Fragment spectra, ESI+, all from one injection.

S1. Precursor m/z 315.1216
STRONG (over 50%): [133.064 [C9H9O+]]
MEDIUM (10 to 50%): [107.049 [C7H7O+] 123.044 [C7H7O2+] 149.059 [C9H9O2+] 279.101 [C18H15O3+] 297.110 [C18H17O4+]]
WEAK (up to 10%): [105.070 [C8H9+] 145.064 [C10H9O+] 165.054 [C9H9O3+]]
ID: Tentatively 6-Hydroxyenterolactone, O=C1OCC(Cc2cccc(O)c2)C1Cc1cc(O)ccc1O or a related isomer (C18H18O5, [M+H]+). RT = 216 s.
Possible structures for C18H18O5 [M+H]+ (probability): 5-Hydroxyenterolactone, O=C1OCC(Cc2cccc(O)c2)C1Cc1cc(O)cc(O)c1 0.26; 4'-Hydroxyenterolactone, O=C1OCC(Cc2ccc(O)c(O)c2)C1Cc1cccc(O)c1 0.10; 4-Hydroxyenterolactone, O=C1OCC(Cc2cccc(O)c2)C1Cc1ccc(O)c(O)c1 0.08; 6'-Hydroxyenterolactone, O=C1OCC(Cc2cc(O)ccc2O)C1Cc1cccc(O)c1 0.04; 6-Hydroxyenterolactone, O=C1OCC(Cc2cccc(O)c2)C1Cc1cc(O)ccc1O 0.04; something else 0.48

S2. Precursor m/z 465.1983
STRONG (over 50%): [465.198 [C24H30N2NaO6+ (precursor)]]
MEDIUM (10 to 50%): [104.071 [C4H10NO2+] 110.071 156.077]
WEAK (up to 10%): [58.077 70.065 [C4H8N+] 86.097 [C5H12N+] 95.085 [C7H11+] 269.190 [C19H25O+] 288.205 423.957]
ID: Likely formula C24H30N2O6 ([M+Na]+, ion C24H30N2NaO6+). This ion alone may not settle the call. RT = 216 s

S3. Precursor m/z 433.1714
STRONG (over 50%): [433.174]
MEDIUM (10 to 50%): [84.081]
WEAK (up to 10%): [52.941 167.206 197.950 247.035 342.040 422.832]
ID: Ion formula probably C23H26N2NaO5+. A better scan would help confirm this. RT = 218 s

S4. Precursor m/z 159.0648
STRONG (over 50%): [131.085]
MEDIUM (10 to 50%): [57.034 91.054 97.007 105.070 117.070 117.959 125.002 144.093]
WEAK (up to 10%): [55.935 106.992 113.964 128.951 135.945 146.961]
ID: Ion formula probably C7H11O4+. A better scan would help confirm this. RT = 222 s

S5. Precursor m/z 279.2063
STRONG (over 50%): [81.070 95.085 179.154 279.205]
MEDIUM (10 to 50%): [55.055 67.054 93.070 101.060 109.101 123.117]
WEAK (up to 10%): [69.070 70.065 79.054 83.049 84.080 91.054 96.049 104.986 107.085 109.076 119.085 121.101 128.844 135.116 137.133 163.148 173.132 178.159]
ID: Tentative formulas, best first: C16H27N2O2+ (score 0.65, explains 100%). If right, neutral C16H26N2O2, [M+H]+. Under C16H27N2O2+: peaks explained: 179.154 C11H19N2+, 178.159 C12H20N+, 173.132 C13H17+, 163.148 C12H19+, 137.133 C10H17+, 135.116 C10H15+, 123.117 C9H15+, 121.101 C9H13+, 119.085 C9H11+, 109.101 C8H13+, 109.076 C6H9N2+, 107.085 C8H11+, 101.060 C5H9O2+, 95.085 C7H11+, 93.070 C7H9+, 91.054 C7H7+, 84.080 C5H10N+, 83.049 C5H7O+, 81.070 C6H9+, 79.054 C6H7+, 70.065 C4H8N+, 69.070 C5H9+, 67.054 C5H7+, 55.055 C4H7+. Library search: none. RT = 223 s

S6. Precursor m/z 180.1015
STRONG (over 50%): [180.102 [C10H14NO2+ (precursor)]]
MEDIUM (10 to 50%): [56.965 97.991 120.081 [C8H10N+] 138.091 [C8H12NO+] 162.091 [C10H12NO+] 175.027]
WEAK (up to 10%): [67.054 [C5H7+] 81.070 [C6H9+] 91.054 [C7H7+] 93.070 [C7H9+] 95.085 [C7H11+] 101.083 105.070 [C8H9+] 107.085 [C8H11+] 116.001 116.972 119.086 [C9H11+] 121.064 [C8H9O+] 121.088 [C8H11N+•] 121.101 [C9H13+] 131.105 135.116 136.111 [C9H14N+] 137.059 [C8H9O2+] 137.097 156.969 161.095]
ID: The ion is C10H14NO2+. RT = 224 s

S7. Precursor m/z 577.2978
STRONG (over 50%): [148.075 [C9H10NO+] 164.070 [C9H10NO2+] 311.137 [C18H19N2O3+] 436.221 [C25H30N3O4+]]
MEDIUM (10 to 50%): [140.071 [C7H10NO2+] 166.087 [C9H12NO2+] 287.140 [C16H19N2O3+] 312.146 [C18H20N2O3+•] 313.154 [C18H21N2O3+] 452.219]
WEAK (up to 10%): [62.933 63.920 77.984 94.017 109.105 180.101 [C10H14NO2+] 180.985 253.132 [C16H17N2O+]]
ID: Ion formula probably C32H41N4O6+. RT = 224 s

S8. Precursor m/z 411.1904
STRONG (over 50%): [177.054 [C10H9O3+ feruloyl acylium]]
MEDIUM (10 to 50%): [145.028 [C9H5O2+] 147.044 [C9H7O2+ coumaroyl acylium] 235.144 [C13H19N2O2+] 265.154 [C14H21N2O3+]]
WEAK (up to 10%): [218.118 [C13H16NO2+]]
ID: Likely COc1cc(C=CC(=O)NCCCCNC(=O)C=Cc2ccc(O)cc2)ccc1O (C23H26N2O5, [M+H]+). RT = 225 s.
Possible structures for C23H26N2O5 [M+H]+ (probability): COc1cc(C=CC(=O)NCCCCNC(=O)C=Cc2ccc(O)cc2)ccc1O 0.72; Coumaroyl feruloylputrescine, COc1cc(C=CC(=O)N(CCCCN)C(=O)C=Cc2ccc(O)cc2)ccc1O 0.04; something else 0.24

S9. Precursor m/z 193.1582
STRONG (over 50%): [135.044 193.158 [C13H21O+ (precursor)]]
MEDIUM (10 to 50%): [58.065 79.054 [C6H7+] 81.070 [C6H9+] 91.054 [C7H7+] 95.085 [C7H11+] 105.070 [C8H9+] 119.085 [C9H11+] 123.080 [C8H11O+] 133.101 [C10H13+] 147.117 [C11H15+] 175.148 [C13H19+]]
WEAK (up to 10%): [55.055 [C4H7+] 67.054 [C5H7+] 69.070 [C5H9+] 81.033 [C5H5O+] 93.070 [C7H9+] 95.049 [C6H7O+] 96.081 133.065 137.096 [C9H13O+] 148.111 161.059 166.158 175.111 189.043]
ID: The ion is C13H21O+. RT = 225 s

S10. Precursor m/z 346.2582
STRONG (over 50%): [60.045 [C2H6NO+]]
MEDIUM (10 to 50%): [173.117 [C9H17O3+] 346.259 [C18H36NO5+ (precursor)]]
WEAK (up to 10%): [142.122 [C8H16NO+] 155.106 [C9H15O2+] 160.133 [C8H18NO2+] 196.133 211.131]
ID: Likely formula C18H35NO5 ([M+H]+, ion C18H36NO5+). A better scan would help confirm this. RT = 226 s

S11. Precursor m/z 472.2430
STRONG (over 50%): [180.101 [C10H14NO2+]]
MEDIUM (10 to 50%): [303.171 [C17H23N2O3+] 347.159 [C18H23N2O5+]]
WEAK (up to 10%): [168.065 [C8H10NO3+]]
ID: Ion formula probably C25H34N3O6+. This ion alone may not settle the call. RT = 227 s

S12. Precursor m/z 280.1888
STRONG (over 50%): [180.138 [C11H18NO+] 280.189 [C16H26NO3+ (precursor)]]
MEDIUM (10 to 50%): [55.055 [C4H7+] 81.070 [C6H9+] 95.085 [C7H11+] 101.060 [C5H9O2+]]
WEAK (up to 10%): [67.054 [C5H7+] 83.049 [C5H7O+] 93.070 [C7H9+] 109.101 [C8H13+] 240.078 259.195]
ID: Ion formula probably C16H26NO3+. RT = 227 s

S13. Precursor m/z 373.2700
STRONG (over 50%): [355.262 [C24H35O2+]]
MEDIUM (10 to 50%): [81.070 [C6H9+] 88.076 93.070 [C7H9+] 107.085 [C8H11+] 145.101 [C11H13+] 163.075 [C10H11O2+] 313.107 355.117]
WEAK (up to 10%): [55.055 [C4H7+] 62.060 84.081 99.080 [C6H11O+] 130.065 132.030 160.141 169.997 199.148 [C15H19+] 209.133 275.199 [C18H27O2+] 356.187 356.265]
ID: Ion formula probably C24H37O3+. RT = 228 s

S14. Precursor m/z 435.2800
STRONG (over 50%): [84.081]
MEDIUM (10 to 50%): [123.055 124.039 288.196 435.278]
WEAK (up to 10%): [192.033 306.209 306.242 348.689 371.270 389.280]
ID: Low-mass fragments fit 124.039 C6H6NO2+, 123.055 C6H7N2O+, 84.081 C5H10N+. Often a marker: 84.081 (lysine or pipecolate immonium); isomers are possible. No formula scored well. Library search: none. RT = 230 s

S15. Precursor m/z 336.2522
STRONG (over 50%): [336.253 [C20H34NO3+ (precursor)]]
MEDIUM (10 to 50%): [274.216 [C18H28NO+] 292.226 [C18H30NO2+] 325.147]
WEAK (up to 10%): [55.055 [C4H7+] 71.900 81.070 [C6H9+] 83.086 [C6H11+] 91.880 124.076 [C7H10NO+] 125.083 126.091 [C7H12NO+] 133.102 [C10H13+] 280.058 308.016 316.143]
ID: Likely formula C20H33NO3 ([M+H]+, ion C20H34NO3+). RT = 231 s

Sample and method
Organism: Mus musculus
MS platform: Q Exactive
Latitude and longitude as deposited: 42.06 N, 87.67 W
Sleep: ad libitum
Material: stool
Time: pre sleep deprivation
Method: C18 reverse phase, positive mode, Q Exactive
Strain: C57BL/6N
Extract: methanol-water (1:1)
Treatment: BBS (control)
Study: ONR Primary - Stool
